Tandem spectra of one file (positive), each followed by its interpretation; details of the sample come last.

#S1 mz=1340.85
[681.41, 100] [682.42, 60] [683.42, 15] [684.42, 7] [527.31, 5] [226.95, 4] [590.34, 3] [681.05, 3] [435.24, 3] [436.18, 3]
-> Ion formula C84H116NaO12+; adduct and structure open. What was isolated is the M+1 isotope of that ion. Eluted at 8.3 min.

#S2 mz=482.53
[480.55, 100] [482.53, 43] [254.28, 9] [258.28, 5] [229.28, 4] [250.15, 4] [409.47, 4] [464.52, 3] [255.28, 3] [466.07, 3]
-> Likely inorganic or metal-containing ion. Confidence 0.80. Eluted at 11.4 min.

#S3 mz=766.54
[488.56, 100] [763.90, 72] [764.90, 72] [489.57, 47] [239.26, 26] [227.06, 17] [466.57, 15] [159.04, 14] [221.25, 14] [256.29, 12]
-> Ion formula probably C43H77NO8P+. Eluted at 11.6 min.

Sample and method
Source: Cyanobacteria
MS platform: maXis
Study design: A collection of cyanobacterial samples (plate 31) analysed by LC-MS/MS on a maXis instrument for GNPS molecular networking. Runs are fractions or extracts of different cyanobacterial strains, with no designed comparison between conditions.
Method: maXis instrument
Study: Cyanobacterial collection Plate31
Keywords: cyanobacteria
Repository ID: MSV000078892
